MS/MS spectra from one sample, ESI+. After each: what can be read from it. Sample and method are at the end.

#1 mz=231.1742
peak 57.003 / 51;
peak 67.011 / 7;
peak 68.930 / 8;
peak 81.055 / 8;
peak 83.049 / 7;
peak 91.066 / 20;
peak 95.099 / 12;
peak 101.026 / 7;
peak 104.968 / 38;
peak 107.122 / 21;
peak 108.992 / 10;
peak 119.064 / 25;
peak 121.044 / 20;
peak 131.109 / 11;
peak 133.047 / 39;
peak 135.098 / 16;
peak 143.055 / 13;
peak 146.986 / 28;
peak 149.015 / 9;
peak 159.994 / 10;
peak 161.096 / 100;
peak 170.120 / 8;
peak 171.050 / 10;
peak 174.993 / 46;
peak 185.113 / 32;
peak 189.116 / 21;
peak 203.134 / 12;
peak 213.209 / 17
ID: Tentative composition C16H23O+. Much of the strong signal is not assigned to this ion. tR 827 s.

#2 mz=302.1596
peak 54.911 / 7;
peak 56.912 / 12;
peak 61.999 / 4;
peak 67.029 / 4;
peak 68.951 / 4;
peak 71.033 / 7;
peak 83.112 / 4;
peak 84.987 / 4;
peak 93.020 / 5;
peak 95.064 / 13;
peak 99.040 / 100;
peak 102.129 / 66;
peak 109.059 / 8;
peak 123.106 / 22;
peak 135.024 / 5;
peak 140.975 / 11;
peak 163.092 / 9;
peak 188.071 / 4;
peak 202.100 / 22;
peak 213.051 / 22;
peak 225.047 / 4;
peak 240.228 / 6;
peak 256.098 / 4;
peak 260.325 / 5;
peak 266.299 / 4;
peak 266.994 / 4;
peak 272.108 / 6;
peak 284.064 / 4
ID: Composition C14H24NO6+; not identified further. A better scan would help confirm this. tR 827 s.

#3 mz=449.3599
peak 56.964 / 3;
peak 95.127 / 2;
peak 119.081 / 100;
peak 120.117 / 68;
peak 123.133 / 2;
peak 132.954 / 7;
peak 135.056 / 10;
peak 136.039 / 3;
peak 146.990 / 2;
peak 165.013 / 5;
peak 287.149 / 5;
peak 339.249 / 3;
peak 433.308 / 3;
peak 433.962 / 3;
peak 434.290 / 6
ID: Composition C26H50NaO4+; not identified further. This ion alone may not settle the call. Much of the strong signal is not assigned to this ion. tR 827 s.

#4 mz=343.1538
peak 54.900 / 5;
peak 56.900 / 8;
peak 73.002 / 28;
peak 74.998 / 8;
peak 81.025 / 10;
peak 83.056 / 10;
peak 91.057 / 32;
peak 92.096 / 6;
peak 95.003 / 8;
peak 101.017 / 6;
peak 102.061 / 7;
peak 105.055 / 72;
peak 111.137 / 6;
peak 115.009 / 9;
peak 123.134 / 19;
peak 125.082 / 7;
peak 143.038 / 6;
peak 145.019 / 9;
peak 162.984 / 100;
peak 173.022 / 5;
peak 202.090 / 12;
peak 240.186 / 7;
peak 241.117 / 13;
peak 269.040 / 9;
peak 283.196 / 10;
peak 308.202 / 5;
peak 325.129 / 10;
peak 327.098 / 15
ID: Tentative composition C20H23O5+. Much of the strong signal is not assigned to this ion. tR 827 s.

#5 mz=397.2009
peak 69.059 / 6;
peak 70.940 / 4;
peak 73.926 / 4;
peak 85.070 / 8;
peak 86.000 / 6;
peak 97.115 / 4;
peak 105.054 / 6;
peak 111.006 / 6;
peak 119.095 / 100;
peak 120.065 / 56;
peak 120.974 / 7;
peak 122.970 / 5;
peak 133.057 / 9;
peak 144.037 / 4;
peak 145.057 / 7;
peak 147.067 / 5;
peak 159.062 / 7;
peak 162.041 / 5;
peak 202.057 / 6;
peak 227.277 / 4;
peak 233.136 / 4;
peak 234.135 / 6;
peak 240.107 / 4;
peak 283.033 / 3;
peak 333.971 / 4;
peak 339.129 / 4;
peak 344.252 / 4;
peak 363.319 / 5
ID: Composition C24H29O5+; not identified further. A better scan would help confirm this. Much of the strong signal is not assigned to this ion. tR 827 s.

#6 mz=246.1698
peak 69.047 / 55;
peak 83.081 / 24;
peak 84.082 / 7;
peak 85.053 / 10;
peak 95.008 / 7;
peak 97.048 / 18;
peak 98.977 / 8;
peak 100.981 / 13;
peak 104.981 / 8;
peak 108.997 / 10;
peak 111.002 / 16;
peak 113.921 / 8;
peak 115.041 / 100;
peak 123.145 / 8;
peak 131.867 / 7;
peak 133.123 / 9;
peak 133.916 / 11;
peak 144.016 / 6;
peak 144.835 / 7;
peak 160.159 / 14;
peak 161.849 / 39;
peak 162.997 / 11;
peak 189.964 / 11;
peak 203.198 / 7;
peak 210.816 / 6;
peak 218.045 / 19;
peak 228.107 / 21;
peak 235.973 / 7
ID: Tentative composition C12H24NO4+. Much of the strong signal is not assigned to this ion. tR 827 s.

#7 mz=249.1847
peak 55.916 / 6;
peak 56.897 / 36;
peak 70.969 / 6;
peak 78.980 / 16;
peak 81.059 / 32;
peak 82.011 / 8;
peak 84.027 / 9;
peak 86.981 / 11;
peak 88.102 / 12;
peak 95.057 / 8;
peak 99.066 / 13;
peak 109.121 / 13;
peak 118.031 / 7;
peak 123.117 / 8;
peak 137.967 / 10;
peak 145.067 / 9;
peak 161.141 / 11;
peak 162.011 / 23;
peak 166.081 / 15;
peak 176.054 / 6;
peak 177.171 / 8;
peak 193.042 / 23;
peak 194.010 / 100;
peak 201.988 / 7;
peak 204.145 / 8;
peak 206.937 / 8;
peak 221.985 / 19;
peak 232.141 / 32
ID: No confident match or formula. tR 827 s.

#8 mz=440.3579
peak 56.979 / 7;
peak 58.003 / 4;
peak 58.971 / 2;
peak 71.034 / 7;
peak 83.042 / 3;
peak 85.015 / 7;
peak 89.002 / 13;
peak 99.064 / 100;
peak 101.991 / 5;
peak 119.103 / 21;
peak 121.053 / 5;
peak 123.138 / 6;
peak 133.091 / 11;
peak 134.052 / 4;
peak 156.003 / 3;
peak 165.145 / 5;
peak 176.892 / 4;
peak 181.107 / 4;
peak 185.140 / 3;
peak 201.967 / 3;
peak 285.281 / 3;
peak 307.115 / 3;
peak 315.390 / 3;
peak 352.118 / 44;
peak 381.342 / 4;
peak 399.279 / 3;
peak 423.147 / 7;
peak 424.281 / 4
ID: Composition C22H50NO7+; not identified further. A better scan would help confirm this. tR 827 s.

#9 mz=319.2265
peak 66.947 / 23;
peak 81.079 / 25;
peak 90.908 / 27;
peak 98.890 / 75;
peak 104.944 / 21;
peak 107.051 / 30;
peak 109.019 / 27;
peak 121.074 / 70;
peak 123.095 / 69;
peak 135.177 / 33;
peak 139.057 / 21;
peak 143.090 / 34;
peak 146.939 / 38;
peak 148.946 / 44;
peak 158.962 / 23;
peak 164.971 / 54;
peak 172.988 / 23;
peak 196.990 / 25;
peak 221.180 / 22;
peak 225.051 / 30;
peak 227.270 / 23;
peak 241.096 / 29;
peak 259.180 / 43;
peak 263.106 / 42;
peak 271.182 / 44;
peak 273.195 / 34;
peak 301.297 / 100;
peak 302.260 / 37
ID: Tentative composition C20H31O3+. tR 827 s.

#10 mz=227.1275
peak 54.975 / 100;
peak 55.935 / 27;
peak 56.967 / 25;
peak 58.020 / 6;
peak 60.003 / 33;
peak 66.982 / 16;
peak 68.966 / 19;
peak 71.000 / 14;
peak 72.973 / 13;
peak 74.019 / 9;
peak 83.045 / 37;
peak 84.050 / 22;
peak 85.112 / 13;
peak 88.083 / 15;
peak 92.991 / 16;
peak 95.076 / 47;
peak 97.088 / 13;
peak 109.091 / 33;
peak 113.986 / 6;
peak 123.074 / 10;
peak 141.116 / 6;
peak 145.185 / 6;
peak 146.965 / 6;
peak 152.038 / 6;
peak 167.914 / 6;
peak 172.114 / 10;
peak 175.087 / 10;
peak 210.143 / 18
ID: Composition C12H19O4+; not identified further. A better scan would help confirm this. Much of the strong signal is not assigned to this ion. tR 828 s.

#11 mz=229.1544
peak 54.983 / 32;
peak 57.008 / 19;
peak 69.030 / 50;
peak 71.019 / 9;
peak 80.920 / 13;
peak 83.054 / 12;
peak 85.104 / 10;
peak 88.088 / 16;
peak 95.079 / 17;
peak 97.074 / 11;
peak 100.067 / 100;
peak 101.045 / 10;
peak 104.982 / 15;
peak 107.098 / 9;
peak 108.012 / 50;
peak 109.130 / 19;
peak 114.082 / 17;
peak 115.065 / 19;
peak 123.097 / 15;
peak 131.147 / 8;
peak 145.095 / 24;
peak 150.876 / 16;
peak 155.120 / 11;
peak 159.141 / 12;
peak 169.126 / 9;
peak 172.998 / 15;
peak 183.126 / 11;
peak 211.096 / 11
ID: Tentative composition C11H21N2O3+. A better scan would help confirm this. tR 828 s.

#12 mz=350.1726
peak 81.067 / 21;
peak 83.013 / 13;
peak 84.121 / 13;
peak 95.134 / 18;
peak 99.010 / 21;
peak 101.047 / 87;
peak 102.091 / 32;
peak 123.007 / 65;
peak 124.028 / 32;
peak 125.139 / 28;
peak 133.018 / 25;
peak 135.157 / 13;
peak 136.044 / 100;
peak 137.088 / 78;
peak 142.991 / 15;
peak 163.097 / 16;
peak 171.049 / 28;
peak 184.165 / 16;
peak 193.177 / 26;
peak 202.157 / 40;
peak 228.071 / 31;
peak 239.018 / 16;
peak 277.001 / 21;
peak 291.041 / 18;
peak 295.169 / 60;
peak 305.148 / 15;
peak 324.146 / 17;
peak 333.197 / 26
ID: No annotation. tR 828 s.

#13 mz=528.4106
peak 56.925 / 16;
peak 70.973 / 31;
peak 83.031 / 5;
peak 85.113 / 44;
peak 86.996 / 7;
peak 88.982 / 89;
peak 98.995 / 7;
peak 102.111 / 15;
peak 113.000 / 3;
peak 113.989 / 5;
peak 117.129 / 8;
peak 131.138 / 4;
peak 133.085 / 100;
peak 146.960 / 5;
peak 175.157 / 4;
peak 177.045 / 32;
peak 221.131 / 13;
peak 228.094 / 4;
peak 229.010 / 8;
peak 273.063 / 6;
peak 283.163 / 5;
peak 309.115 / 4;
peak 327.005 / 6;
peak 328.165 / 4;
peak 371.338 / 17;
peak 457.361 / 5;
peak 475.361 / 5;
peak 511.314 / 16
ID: Composition C26H58NO9+; not identified further. A better scan would help confirm this. Much of the strong signal is not assigned to this ion. tR 829 s.

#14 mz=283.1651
peak 54.981 / 11;
peak 56.999 / 3;
peak 69.095 / 2;
peak 88.117 / 36;
peak 142.065 / 100 <C10H8N+>;
peak 227.075 / 3;
peak 265.169 / 2;
peak 268.855 / 2
ID: Tentative composition C14H23N2O4+. A better scan would help confirm this. Estimated probability 0.73. tR 829 s.
Chance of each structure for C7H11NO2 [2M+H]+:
- 1-morpholin-4-ylprop-2-en-1-one, C=CC(=O)N1CCOCC1 (0.24)
- none of these (0.76)

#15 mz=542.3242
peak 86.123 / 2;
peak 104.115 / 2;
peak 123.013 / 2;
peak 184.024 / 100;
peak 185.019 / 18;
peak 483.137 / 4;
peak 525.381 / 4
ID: Composition C28H49NO7P+; not identified further. A better scan would help confirm this. tR 829 s.

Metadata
Source: Homo sapiens
Instrument: Orbitrap Eclipse
Material: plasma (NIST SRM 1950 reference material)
Method: MS/MS in quadrupole linear ion trap
Data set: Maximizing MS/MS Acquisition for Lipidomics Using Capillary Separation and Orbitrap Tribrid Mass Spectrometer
